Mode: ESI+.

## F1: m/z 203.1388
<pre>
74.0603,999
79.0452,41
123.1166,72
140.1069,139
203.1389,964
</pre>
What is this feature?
Main product ions: 140.1069 C8H14NO+, 74.0603 C3H8NO+. Likely formula C9H18N2O3 ([M+H]+, ion C9H19N2O3+). RT = 1.0 min

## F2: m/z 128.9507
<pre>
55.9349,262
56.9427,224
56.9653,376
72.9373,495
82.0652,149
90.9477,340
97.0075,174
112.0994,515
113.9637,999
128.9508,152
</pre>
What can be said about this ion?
Reads as inorganic or metal-containing ion. RT = 0.3 min

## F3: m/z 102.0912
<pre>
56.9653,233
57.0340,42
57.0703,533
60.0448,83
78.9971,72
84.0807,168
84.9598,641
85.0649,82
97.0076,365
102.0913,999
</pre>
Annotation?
Losses from the precursor: NH3 to 85.0649, H2O to 84.0807, C3H6 to 60.0448, CH3NO to 57.0703. Main product ions: 85.0649 C5H9O+, 84.0807 C5H10N+, 60.0448 C2H6NO+, 57.0703 C4H9+, 57.0340 C3H5O+. Composition C5H12NO+; not identified further. RT = 0.7 min

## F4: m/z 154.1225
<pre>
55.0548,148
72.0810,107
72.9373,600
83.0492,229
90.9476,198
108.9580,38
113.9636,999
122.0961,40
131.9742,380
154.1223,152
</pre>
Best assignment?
Main product ions: 122.0961 C8H12N+, 83.0492 C5H7O+, 72.0810 C4H10N+, 55.0548 C4H7+. Composition C9H16NO+; not identified further. Much of the strong signal is not assigned to this ion. RT = 0.6 min

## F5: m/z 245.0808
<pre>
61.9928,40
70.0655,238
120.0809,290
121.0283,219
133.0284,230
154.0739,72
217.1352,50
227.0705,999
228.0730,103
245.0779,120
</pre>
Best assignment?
Losses from the precursor: H2O to 227.0705. Fragments with one fitting formula: 70.0655 C4H8N+. Often a marker: 70.0655 (proline immonium); isomers are possible. RT = 2.9 min

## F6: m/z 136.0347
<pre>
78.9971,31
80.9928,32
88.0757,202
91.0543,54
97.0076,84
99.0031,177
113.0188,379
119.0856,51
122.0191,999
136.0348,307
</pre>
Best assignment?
Fragments with one fitting formula: 91.0543 C7H7+. RT = 0.3 min

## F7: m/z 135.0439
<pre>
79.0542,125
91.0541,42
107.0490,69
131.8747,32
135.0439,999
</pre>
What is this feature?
Losses from the precursor: CO to 107.0490, CO2 to 91.0541. Assigned ions: 107.0490 C7H7O+, 91.0541 C7H7+, 79.0542 C6H7+. Likely formula C8H6O2 ([M+H]+, ion C8H7O2+). RT = 2.5 min.
Possible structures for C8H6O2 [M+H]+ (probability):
Phthalaldehyde, O=Cc1ccccc1C=O, p=17%
7aH-2-benzofuran-1-one, O=C1OC=C2C=CC=CC12, p=3%
7H-1-benzofuran-4-one, O=C1C=CCc2occc21, p=3%
not listed, p=77%

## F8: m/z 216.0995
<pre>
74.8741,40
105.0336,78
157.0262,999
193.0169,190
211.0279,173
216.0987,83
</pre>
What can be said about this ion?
Losses from the precursor: C3H9N to 157.0262. Fragments: 157.0262 C8H6NaO2+, 105.0336 C7H5O+. Likely formula C11H15NO2 ([M+Na]+, ion C11H15NNaO2+). RT = 3.3 min

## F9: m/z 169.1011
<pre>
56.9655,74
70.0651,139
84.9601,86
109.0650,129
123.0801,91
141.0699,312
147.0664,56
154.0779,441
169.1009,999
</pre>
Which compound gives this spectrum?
Losses from the precursor: C2H4 to 141.0699. Fragments with one fitting formula: 141.0699 C11H9+. RT = 3.4 min

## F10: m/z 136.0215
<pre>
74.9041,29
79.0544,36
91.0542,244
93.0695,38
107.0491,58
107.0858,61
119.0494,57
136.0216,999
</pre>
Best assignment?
Best ion formula, uncertain: C7H6NS+. RT = 3.4 min

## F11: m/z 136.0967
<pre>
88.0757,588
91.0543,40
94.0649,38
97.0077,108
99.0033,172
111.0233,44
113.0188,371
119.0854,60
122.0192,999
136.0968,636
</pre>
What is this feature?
Fragments with one fitting formula: 88.0757 C4H10NO+. RT = 0.3 min

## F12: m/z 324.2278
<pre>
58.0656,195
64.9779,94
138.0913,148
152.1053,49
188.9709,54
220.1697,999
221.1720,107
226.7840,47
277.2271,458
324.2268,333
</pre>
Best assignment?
Assigned ions: 220.1697 C14H22NO+, 138.0913 C8H12NO+, 58.0656 C3H8N+. Best ion formula, uncertain: C17H30N3O3+. RT = 2.5 min

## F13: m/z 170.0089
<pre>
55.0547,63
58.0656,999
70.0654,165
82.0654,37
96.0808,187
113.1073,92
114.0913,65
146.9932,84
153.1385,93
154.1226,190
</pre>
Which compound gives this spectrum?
Tentative formulas, best first: C7H8NS2+, score 0.32. RT = 0.4 min

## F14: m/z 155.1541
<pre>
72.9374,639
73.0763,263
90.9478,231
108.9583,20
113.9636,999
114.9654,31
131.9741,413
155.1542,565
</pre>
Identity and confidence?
Best ion formula, uncertain: C9H19N2+. The call may need more than this one scan. Much of the strong signal is not assigned to this ion. RT = 1.1 min

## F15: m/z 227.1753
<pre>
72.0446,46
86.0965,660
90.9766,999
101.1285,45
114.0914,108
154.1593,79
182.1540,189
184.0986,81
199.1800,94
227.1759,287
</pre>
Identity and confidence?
Losses from the precursor: CH3NO to 182.1540. Assigned ions: 199.1800 C11H23N2O+, 182.1540 C11H20NO+, 154.1593 C10H20N+, 114.0914 C6H12NO+, 86.0965 C5H12N+, 72.0446 C3H6NO+. Likely formula C12H22N2O2 ([M+H]+, ion C12H23N2O2+). RT = 3.5 min

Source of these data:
Sample origin: Marinobacter
Mass spectrometer: Q Exactive
Preparation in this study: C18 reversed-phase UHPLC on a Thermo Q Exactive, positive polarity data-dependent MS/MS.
Study design: Small molecules were examined in the inhibitory zone of Marinobacter cultures. Cultures appear to be grown with and without 3 mM iron, with A and B series replicates, and compared by LC-MS/MS.
Data set: Bacterial inhibitory zone exp 20190118
Repository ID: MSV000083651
